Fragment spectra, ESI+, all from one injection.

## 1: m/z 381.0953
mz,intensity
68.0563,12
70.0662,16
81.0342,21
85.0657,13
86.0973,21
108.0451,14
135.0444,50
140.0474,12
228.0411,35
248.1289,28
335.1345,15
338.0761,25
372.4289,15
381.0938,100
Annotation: Low-mass fragments fit 108.0451 C6H6NO+, 81.0342 C5H5O+. Retention 10.8 min.

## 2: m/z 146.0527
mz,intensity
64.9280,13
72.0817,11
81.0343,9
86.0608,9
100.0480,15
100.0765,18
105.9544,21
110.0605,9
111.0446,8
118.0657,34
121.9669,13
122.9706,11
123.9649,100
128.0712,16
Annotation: Losses from the precursor: CH2O2 to 100.0480. Low-mass fragments fit 100.0765 C5H10NO+, 86.0608 C4H8NO+. Retention 10.5 min.

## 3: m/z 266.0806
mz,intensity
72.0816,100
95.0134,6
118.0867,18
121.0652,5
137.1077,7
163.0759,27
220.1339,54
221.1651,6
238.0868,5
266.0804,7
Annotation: Low-mass fragments fit 137.1077 C8H13N2+, 118.0867 C5H12NO2+, 95.0134 C5H3O2+, 72.0816 C4H10N+. Retention 10.6 min.

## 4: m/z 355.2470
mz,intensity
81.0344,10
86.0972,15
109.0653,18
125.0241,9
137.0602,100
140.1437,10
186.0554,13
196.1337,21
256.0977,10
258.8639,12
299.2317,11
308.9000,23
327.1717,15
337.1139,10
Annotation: Low-mass fragments fit 140.1437 C9H18N+, 125.0241 C6H5O3+, 109.0653 C7H9O+, 86.0972 C5H12N+. Commonly read as 86.0972 (leucine or isoleucine immonium), though other structures fit. Retention 10.5 min.

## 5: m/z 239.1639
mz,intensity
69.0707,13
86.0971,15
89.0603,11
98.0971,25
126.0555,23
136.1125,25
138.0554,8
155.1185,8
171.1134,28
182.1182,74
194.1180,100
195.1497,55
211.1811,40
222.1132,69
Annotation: Low-mass fragments fit 171.1134 C8H15N2O2+, 89.0603 C4H9O2+, 86.0971 C5H12N+, 69.0707 C5H9+. Commonly read as 86.0971 (leucine or isoleucine immonium), though other structures fit. Retention 10.8 min.

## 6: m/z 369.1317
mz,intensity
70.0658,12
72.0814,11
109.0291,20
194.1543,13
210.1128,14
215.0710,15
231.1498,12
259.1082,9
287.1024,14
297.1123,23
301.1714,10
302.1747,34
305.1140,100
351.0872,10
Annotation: Low-mass fragments fit 109.0291 C6H5O2+, 72.0814 C4H10N+, 70.0658 C4H8N+. Retention 10.4 min.

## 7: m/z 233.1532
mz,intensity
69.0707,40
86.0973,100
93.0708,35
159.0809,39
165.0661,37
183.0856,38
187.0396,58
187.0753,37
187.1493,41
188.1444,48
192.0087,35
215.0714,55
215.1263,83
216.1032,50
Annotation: Losses from the precursor: CH2O2 to 187.1493. Low-mass fragments fit 93.0708 C7H9+, 69.0707 C5H9+. Retention 10.5 min.

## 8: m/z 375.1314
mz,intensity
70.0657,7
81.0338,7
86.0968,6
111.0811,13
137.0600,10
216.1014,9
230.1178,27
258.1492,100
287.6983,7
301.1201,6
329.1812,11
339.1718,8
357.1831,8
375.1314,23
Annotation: Ion formula C20H20N2NaO4+; adduct and structure open. Another ion of the same compound would help confirm this. Retention 10.8 min.

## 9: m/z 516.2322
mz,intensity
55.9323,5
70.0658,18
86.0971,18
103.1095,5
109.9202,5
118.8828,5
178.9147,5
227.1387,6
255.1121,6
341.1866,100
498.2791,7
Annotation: Low-mass fragments fit 86.0971 C5H12N+, 70.0658 C4H8N+. Commonly read as 86.0971 (leucine or isoleucine immonium), 70.0658 (proline immonium), though other structures fit. Retention 10.5 min.

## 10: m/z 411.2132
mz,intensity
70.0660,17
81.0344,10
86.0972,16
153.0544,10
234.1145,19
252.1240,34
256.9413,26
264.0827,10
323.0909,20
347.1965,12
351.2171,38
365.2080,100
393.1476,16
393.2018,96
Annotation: Low-mass fragments fit 86.0972 C5H12N+. Commonly read as 86.0972 (leucine or isoleucine immonium), though other structures fit. Retention 10.7 min.

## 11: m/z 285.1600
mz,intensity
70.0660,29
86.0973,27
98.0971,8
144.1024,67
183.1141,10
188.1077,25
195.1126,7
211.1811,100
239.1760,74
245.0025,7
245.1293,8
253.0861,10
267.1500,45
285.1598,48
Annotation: Losses from the precursor: H2O to 267.1500. Low-mass fragments fit 98.0971 C6H12N+, 86.0973 C5H12N+. Commonly read as 86.0973 (leucine or isoleucine immonium), though other structures fit. Retention 10.7 min.

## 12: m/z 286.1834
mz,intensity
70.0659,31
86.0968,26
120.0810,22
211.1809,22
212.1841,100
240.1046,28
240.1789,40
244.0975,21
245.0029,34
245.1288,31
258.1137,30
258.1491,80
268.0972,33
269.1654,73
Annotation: Best ion formula, uncertain: C14H25N2O4+. The selected precursor is its M+1 isotope peak. Retention 10.7 min.

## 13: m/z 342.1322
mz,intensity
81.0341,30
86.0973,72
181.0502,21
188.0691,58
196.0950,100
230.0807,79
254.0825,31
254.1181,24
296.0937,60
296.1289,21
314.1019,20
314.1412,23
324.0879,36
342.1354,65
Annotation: Losses from the precursor: C2H4 to 314.1019, CH2O2 to 296.1289. Low-mass fragments fit 81.0341 C5H5O+. Retention 10.4 min.

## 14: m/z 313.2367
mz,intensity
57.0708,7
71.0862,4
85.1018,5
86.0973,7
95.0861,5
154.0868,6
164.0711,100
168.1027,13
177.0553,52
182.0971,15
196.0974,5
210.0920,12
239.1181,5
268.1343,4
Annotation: Low-mass fragments fit 86.0973 C5H12N+. Retention 10.7 min.

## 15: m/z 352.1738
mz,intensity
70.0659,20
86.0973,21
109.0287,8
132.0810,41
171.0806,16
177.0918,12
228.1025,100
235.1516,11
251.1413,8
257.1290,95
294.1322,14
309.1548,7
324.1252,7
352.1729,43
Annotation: Low-mass fragments fit 132.0810 C9H10N+, 109.0287 C6H5O2+, 86.0973 C5H12N+, 70.0659 C4H8N+. Commonly read as 86.0973 (leucine or isoleucine immonium), 70.0659 (proline immonium), though other structures fit. Retention 10.8 min.

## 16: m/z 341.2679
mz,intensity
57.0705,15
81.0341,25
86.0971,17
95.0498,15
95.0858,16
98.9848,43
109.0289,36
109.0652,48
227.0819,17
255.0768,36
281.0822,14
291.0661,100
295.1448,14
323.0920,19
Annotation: Low-mass fragments fit 109.0652 C7H9O+, 109.0289 C6H5O2+, 95.0858 C7H11+, 95.0498 C6H7O+, 86.0971 C5H12N+, 81.0341 C5H5O+, 57.0705 C4H9+. Commonly read as 86.0971 (leucine or isoleucine immonium), though other structures fit. Retention 10.5 min.

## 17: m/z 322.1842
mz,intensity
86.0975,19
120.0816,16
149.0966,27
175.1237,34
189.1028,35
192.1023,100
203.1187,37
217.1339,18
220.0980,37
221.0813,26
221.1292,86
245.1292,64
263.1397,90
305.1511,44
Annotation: Low-mass fragments fit 149.0966 C10H13O+, 120.0816 C8H10N+. Commonly read as 120.0816 (phenylalanine immonium), though other structures fit. Retention 10.4 min.

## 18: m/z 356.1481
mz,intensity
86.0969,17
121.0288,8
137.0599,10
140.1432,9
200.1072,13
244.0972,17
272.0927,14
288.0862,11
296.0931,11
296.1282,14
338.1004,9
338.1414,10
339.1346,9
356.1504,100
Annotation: Likely formula C20H21NO5 ([M+H]+, ion C20H22NO5+). A better scan would help confirm this. Retention 10.6 min.
Peak formulas, by exact mass: 356.1504 precursor | 296.0931 C17H14NO4+ (C3H8O lost) | 272.0927 C15H14NO4+ (C5H8O lost) | 244.0972 C14H14NO3+ | 200.1072 C13H14NO+ | 137.0599 C8H9O2+ | 121.0288 C7H5O2+ | 86.0969 C5H12N+

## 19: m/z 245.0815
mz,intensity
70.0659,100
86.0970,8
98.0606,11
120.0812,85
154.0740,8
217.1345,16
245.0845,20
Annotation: Low-mass fragments fit 98.0606 C5H8NO+, 86.0970 C5H12N+, 70.0659 C4H8N+. Commonly read as 70.0659 (proline immonium), though other structures fit. Retention 10.7 min.

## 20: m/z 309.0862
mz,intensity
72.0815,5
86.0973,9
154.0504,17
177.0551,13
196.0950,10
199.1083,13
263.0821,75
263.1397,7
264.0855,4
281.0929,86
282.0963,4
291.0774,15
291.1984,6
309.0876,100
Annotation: Likely formula C17H12N2O4 ([M+H]+, ion C17H13N2O4+). Retention 10.6 min.
Peak formulas, by exact mass: 309.0876 precursor | 291.0774 C17H11N2O3+ (H2O lost) | 281.0929 C16H13N2O3+ (CO lost) | 263.0821 C16H11N2O2+ (CH2O2 lost) | 177.0551 C10H9O3+ | 154.0504 C7H8NO3+
Structure candidates for C17H12N2O4 [M+H]+, most likely first: Flazin, O=C(O)c1cc2c([nH]c3ccccc32)c(-c2ccc(CO)o2)n1 (46%) | none of these (54%)

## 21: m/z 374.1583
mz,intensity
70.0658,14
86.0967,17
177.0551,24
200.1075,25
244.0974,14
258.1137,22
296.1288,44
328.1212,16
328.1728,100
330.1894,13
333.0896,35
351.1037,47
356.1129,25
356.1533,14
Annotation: Low-mass fragments fit 86.0967 C5H12N+, 70.0658 C4H8N+. Commonly read as 86.0967 (leucine or isoleucine immonium), though other structures fit. Retention 10.5 min.

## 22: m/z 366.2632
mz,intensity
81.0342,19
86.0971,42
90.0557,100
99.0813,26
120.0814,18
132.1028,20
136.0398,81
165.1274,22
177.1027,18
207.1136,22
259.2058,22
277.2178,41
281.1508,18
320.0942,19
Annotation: Best ion formula, uncertain: C21H36NO4+. Retention 10.7 min.
Peak formulas, by exact mass: 277.2178 C18H29O2+ (C3H7NO2 lost) | 259.2058 C18H27O+ | 165.1274 C11H17O+ | 136.0398 C7H6NO2+ | 132.1028 C6H14NO2+ | 120.0814 C8H10N+ | 99.0813 C6H11O+ | 90.0557 C3H8NO2+ | 86.0971 C5H12N+ | 81.0342 C5H5O+

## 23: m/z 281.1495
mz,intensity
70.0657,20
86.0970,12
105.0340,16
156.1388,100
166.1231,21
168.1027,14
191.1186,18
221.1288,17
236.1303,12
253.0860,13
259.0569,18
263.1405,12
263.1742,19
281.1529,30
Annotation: Best ion formula, uncertain: C14H21N2O4+. Another ion of the same compound would help confirm this. Retention 10.7 min.
Peak formulas, by exact mass: 281.1529 precursor | 263.1405 C14H19N2O3+ (H2O lost) | 221.1288 C12H17N2O2+ (C2H4O2 lost) | 191.1186 C11H15N2O+ (C3H6O3 lost) | 168.1027 C9H14NO2+ | 166.1231 C10H16NO+ | 156.1388 C9H18NO+ | 105.0340 C7H5O+ | 86.0970 C5H12N+ | 70.0657 C4H8N+

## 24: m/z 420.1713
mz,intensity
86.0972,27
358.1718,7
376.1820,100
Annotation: Low-mass fragments fit 86.0972 C5H12N+. Commonly read as 86.0972 (leucine or isoleucine immonium), though other structures fit. Candidate ion formulas, none certain: C14H30NO13+ 0.42. Retention 10.7 min.

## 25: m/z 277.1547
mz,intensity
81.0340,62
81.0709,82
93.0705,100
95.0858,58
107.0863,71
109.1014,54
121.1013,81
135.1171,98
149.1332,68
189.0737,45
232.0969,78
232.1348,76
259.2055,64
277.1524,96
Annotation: Best ion formula, uncertain: C15H21N2O3+. Retention 10.8 min.
Peak formulas, by exact mass: 232.1348 C14H18NO2+ (CH3NO lost) | 232.0969 C13H14NO3+ (C2H7N lost) | 149.1332 C11H17+ | 135.1171 C10H15+ | 121.1013 C9H13+ | 109.1014 C8H13+ | 107.0863 C8H11+ | 95.0858 C7H11+ | 93.0705 C7H9+ | 81.0709 C6H9+ | 81.0340 C5H5O+

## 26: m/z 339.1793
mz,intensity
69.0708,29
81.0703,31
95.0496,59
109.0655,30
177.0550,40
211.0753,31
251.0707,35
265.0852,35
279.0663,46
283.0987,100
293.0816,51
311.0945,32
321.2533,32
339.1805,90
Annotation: Low-mass fragments fit 109.0655 C7H9O+, 95.0496 C6H7O+, 81.0703 C6H9+. Retention 10.4 min.

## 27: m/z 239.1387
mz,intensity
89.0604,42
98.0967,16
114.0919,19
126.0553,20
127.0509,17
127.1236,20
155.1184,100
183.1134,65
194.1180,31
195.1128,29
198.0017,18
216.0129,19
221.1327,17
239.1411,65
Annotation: Likely formula C12H18N2O3 ([M+H]+, ion C12H19N2O3+). Retention 10.5 min.
Peak formulas, by exact mass: 239.1411 precursor | 195.1128 C10H15N2O2+ (C2H4O lost) | 194.1180 C11H16NO2+ (CH3NO lost) | 183.1134 C9H15N2O2+ (C3H4O lost) | 155.1184 C8H15N2O+ (C4H4O2 lost) | 127.1236 C7H15N2+ | 127.0509 C5H7N2O2+ | 126.0553 C6H8NO2+ | 114.0919 C6H12NO+ | 98.0967 C6H12N+

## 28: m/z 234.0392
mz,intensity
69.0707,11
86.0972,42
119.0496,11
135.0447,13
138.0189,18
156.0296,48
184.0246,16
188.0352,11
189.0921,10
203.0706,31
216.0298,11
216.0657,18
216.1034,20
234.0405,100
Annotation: Likely formula C11H7NO5 ([M+H]+, ion C11H8NO5+). Retention 10.6 min.

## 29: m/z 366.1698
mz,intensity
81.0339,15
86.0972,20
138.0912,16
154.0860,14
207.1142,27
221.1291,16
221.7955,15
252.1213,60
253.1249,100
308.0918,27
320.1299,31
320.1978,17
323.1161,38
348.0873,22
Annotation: Losses from the precursor: C2H6O to 320.1299. Low-mass fragments fit 86.0972 C5H12N+, 81.0339 C5H5O+. Commonly read as 86.0972 (leucine or isoleucine immonium), though other structures fit. Retention 10.4 min.

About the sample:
Source given for the study: cereal vinegar sediment (food)
Mass spectrometer: Q Exactive HF-X
Material: cereal vinegar sediment
Method: positive mode, HSS T3, Q Exactive HF-X
Extract: 80% methanol
Title: LC-MS raw data for cereal vinegar sediments
Repository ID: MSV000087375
